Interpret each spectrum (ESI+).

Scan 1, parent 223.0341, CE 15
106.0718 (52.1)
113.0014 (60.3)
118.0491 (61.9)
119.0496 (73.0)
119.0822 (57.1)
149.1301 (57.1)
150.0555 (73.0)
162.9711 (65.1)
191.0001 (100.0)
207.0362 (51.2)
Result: No confident formula. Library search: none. Observed at 7.5 min.

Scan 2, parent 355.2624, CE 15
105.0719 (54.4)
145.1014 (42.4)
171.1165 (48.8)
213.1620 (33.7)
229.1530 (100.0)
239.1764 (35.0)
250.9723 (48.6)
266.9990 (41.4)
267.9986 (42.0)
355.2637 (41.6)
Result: Tentative composition C24H35O2+. Much of the strong signal is not assigned to this ion. Observed at 7.5 min.

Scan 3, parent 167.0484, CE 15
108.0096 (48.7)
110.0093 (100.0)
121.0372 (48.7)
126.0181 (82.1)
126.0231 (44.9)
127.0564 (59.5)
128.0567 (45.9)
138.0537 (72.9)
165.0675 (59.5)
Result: Tentative composition C4H11N2O3S+. The call may need more than this one scan. Much of the strong signal is not assigned to this ion. Observed at 7.6 min.

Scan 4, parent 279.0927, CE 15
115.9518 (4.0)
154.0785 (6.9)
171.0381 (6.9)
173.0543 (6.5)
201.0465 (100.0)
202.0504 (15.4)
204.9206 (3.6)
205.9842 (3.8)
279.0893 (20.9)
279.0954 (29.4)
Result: Tentatively Triphenylphosphine oxide, O=P(c1ccccc1)(c1ccccc1)c1ccccc1 (C18H15OP, [M+H]+). A better scan would help confirm this. Confidence 0.69. Observed at 7.6 min.
Peak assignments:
- m/z 279.0954 precursor
- m/z 201.0465 C12H10OP+ (loss of C6H6)
Structure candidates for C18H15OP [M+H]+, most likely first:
- Triphenylphosphine oxide, O=P(c1ccccc1)(c1ccccc1)c1ccccc1, p=69%
- something else, p=31%

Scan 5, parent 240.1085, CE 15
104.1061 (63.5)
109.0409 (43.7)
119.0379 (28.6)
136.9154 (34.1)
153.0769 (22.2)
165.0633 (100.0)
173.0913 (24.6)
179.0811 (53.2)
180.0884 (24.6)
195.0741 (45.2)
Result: Tentative composition C9H14N5O3+. Observed at 7.7 min.

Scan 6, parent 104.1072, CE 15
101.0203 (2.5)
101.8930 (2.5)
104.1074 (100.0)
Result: Tentative composition C5H14NO+. May be an in-source fragment. Observed at 7.8 min.

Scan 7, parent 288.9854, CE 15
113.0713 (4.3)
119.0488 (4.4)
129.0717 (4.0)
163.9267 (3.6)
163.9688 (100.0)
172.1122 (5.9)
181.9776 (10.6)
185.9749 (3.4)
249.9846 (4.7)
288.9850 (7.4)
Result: Formula candidates: C10H10ClN2O2S2+, score 0.08. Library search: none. Observed at 7.9 min.

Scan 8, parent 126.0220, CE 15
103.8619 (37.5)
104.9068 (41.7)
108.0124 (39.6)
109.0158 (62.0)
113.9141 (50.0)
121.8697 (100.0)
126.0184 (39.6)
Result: Tentative composition C2H8NO3S+. Much of the strong signal is not assigned to this ion. Observed at 7.9 min.

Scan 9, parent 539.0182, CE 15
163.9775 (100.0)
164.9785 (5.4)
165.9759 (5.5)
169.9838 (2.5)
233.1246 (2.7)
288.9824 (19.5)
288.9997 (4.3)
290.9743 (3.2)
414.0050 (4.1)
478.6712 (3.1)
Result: Likely inorganic or metal-containing ion. Confidence 0.80. Observed at 7.9 min.

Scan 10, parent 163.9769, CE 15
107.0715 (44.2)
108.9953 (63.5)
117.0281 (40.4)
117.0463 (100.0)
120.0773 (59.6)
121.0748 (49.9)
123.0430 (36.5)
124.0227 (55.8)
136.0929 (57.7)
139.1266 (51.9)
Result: Ion formula C2H7KNO3S+; adduct and structure open. This ion alone may not settle the call. Much of the strong signal is not assigned to this ion. Observed at 7.9 min.

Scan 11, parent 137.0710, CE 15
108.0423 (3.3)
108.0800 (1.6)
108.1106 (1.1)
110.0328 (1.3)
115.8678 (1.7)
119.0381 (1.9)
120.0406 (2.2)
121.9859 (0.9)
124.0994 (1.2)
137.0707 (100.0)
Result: Tentative composition C7H9N2O+. Observed at 8.0 min.

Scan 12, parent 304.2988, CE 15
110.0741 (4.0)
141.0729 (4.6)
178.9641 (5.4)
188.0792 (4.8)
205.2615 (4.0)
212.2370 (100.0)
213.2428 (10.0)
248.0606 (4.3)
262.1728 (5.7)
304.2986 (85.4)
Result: [M]+ of C21H38N; a weak lead is Benzododecinium, CCCCCCCCCCCC[N+](C)(C)Cc1ccccc1 or something close to it. Confidence 0.58. Observed at 8.0 min.
Peak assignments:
- m/z 304.2986 precursor
- m/z 212.2370 C14H30N+ (loss of C7H8)
Structure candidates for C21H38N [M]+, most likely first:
- Benzododecinium, CCCCCCCCCCCC[N+](C)(C)Cc1ccccc1, p=58%
- something else, p=42%

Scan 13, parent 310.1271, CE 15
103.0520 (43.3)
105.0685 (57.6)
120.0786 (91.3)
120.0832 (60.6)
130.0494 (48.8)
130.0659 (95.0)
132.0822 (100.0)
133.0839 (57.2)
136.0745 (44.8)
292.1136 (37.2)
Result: Tentative composition C15H20NO6+. A better scan would help confirm this. Observed at 8.1 min.

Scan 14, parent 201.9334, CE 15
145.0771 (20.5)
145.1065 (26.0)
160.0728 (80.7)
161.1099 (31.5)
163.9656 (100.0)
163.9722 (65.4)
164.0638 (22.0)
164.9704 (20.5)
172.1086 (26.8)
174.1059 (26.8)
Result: No confident formula. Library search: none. Observed at 8.1 min.

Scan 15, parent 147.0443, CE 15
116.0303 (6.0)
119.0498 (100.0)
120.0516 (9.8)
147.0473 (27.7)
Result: Tentative composition C9H7O2+. This ion alone may not settle the call. Confidence 0.83. Observed at 8.2 min.
Peak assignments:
- m/z 119.0498 C8H7O+ (loss of CO)

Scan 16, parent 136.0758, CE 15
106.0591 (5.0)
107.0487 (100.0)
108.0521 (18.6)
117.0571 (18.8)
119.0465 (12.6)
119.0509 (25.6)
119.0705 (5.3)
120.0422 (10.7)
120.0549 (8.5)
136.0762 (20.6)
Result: Tentative composition C8H10NO+. A better scan would help confirm this. Confidence 0.89. Observed at 8.2 min.
Peak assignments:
- m/z 136.0762 precursor
- m/z 117.0571 C8H7N+•
- m/z 107.0487 C7H7O+ (loss of CH3N)

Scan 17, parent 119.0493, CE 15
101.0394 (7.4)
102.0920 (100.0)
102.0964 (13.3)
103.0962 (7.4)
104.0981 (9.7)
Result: Tentative composition C8H7O+. May be an in-source fragment. Much of the strong signal is not assigned to this ion. Observed at 8.3 min.

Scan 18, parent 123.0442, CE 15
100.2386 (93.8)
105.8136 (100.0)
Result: Tentative composition C7H7O2+. May be an in-source fragment. Observed at 8.3 min.

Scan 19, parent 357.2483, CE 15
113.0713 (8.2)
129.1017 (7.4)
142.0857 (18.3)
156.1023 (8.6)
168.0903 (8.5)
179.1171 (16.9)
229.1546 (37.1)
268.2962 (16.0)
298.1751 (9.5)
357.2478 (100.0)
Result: Losses from the precursor: C3H9N to 298.1751. Low-mass fragments fit 156.1023 C8H14NO2+, 113.0713 C5H9N2O+. Formula candidates: C17H33N4O4+, score 0.32. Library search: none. Observed at 8.3 min.

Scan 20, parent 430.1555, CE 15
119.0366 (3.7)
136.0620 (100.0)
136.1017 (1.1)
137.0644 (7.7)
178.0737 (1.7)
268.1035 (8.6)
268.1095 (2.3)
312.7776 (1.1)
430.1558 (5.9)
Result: [M+H]+ of C16H23N5O9; a weak lead is Nc1ncnc2c1ncn2C1OC(CO)C(OC2OC(CO)C(O)C(O)C2O)C1O or something close to it. Confidence 0.51. Observed at 8.3 min.
Peak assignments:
- m/z 430.1558 precursor
- m/z 268.1035 C10H14N5O4+
- m/z 136.0620 C5H6N5+
Structure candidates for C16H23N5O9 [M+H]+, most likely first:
- Nc1ncnc2c1ncn2C1OC(CO)C(OC2OC(CO)C(O)C(O)C2O)C1O, p=24%
- Nc1ncnc2c1ncn2C1OC(COC2OC(CO)C(O)C(O)C2O)C(O)C1O (in silico), p=7%
- something else, p=69%

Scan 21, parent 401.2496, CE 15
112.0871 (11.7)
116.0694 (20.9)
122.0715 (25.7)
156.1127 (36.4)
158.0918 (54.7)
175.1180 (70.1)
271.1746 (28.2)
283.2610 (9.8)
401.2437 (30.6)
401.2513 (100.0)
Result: Low-mass fragments fit 158.0918 C6H12N3O2+, 156.1127 C7H14N3O+. Formula candidates: C17H33N6O5+, score 0.10. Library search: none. Observed at 8.3 min.

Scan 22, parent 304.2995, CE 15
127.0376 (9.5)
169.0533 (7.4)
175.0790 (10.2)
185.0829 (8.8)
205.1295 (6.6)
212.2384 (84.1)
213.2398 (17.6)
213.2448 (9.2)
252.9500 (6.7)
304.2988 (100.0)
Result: [M]+ of C21H38N; a weak lead is Benzododecinium, CCCCCCCCCCCC[N+](C)(C)Cc1ccccc1 or something close to it. Confidence 0.58. Observed at 8.3 min.
Peak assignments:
- m/z 304.2988 precursor
- m/z 212.2384 C14H30N+ (loss of C7H8)
Structure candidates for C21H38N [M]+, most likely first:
- Benzododecinium, CCCCCCCCCCCC[N+](C)(C)Cc1ccccc1, p=58%
- something else, p=42%

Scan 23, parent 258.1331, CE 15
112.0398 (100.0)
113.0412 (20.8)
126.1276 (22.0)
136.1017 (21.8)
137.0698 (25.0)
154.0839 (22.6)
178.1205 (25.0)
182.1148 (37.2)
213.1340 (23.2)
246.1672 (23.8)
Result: Tentative composition C12H20NO5+. This ion alone may not settle the call. Observed at 8.3 min.

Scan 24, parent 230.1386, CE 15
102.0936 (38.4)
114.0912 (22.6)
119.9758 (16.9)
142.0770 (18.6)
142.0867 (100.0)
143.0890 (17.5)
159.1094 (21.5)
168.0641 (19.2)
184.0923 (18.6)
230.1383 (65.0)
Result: Low-mass fragments fit 142.0867 C7H12NO2+. No confident formula. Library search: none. Observed at 8.3 min.

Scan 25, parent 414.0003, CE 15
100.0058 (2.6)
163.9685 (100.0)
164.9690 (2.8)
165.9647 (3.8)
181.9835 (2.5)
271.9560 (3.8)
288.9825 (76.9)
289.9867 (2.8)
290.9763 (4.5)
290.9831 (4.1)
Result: Likely inorganic or metal-containing ion. Confidence 0.80. Observed at 8.4 min.

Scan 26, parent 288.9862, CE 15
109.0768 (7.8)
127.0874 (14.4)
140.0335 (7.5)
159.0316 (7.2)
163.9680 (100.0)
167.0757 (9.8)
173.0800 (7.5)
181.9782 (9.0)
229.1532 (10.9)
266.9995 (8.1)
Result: Low-mass fragments fit 140.0335 C6H6NO3+. No confident formula. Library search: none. Observed at 8.4 min.

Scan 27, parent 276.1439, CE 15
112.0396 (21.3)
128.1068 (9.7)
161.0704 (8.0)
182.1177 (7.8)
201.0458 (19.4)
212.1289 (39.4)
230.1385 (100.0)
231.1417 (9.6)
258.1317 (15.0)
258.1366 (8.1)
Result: Tentative composition C12H22NO6+. A better scan would help confirm this. Confidence 0.85. Observed at 8.5 min.
Peak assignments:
- m/z 230.1385 C11H20NO4+ (loss of CH2O2)
- m/z 212.1289 C11H18NO3+ (loss of CH2O2 + H2O)
- m/z 182.1177 C10H16NO2+ (loss of C2H6O4)
- m/z 128.1068 C7H14NO+
- m/z 112.0396 C5H6NO2+

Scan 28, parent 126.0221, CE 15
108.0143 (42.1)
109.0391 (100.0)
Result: Tentative composition C2H8NO3S+. A better scan would help confirm this. Much of the strong signal is not assigned to this ion. Observed at 8.5 min.

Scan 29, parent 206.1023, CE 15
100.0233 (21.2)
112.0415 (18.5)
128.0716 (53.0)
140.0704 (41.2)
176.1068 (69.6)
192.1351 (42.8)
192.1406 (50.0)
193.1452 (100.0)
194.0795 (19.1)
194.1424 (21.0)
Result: No confident formula. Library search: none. Observed at 8.5 min.

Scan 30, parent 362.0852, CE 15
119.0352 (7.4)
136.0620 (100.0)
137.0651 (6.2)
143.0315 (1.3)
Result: Ion C11H17N5O7P+, likely [M+H]+ of C11H16N5O7P; structure open. Confidence 0.74. Observed at 8.6 min.
Peak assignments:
- m/z 136.0620 C5H6N5+
- m/z 119.0352 C5H3N4+
Structure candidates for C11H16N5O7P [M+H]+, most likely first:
- COP(=O)(O)OCC1OC(n2cnc3c(N)ncnc32)C(O)C1O, p=7%
- 2'-O-methyladenosine 5'-monophosphate, COC1C(O)C(COP(=O)(O)O)OC1n1cnc2c(N)ncnc21, p=6%
- Nc1ncnc2c1ncn2C1OC(C(O)CP(=O)(O)O)C(O)C1O, p=3%
- something else, p=84%

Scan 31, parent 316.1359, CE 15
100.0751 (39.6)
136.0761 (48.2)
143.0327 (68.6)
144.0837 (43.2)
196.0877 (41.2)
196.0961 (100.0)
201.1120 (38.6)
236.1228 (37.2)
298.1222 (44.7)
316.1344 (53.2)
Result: Tentative composition C12H23NNaO7+. This ion alone may not settle the call. Observed at 8.6 min.

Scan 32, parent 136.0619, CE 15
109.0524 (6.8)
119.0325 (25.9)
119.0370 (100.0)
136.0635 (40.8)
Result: Ion formula C5H6N5+; adduct and structure open. A better scan would help confirm this. Observed at 8.6 min.

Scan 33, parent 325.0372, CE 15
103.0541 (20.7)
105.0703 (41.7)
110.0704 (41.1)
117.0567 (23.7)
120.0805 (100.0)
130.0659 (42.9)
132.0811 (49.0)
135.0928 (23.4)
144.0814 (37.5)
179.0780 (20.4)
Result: Low-mass fragments fit 120.0805 C8H10N+, 105.0703 C8H9+, 103.0541 C8H7+. No confident formula. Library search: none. Observed at 8.7 min.

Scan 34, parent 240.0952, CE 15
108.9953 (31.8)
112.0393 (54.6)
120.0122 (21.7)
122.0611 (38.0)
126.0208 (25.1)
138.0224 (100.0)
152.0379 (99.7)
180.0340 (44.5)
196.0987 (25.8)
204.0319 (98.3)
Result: Low-mass fragments fit 112.0393 C5H6NO2+. No confident formula. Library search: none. Observed at 8.7 min.

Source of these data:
MS platform: Waters SYNAPT G2-S
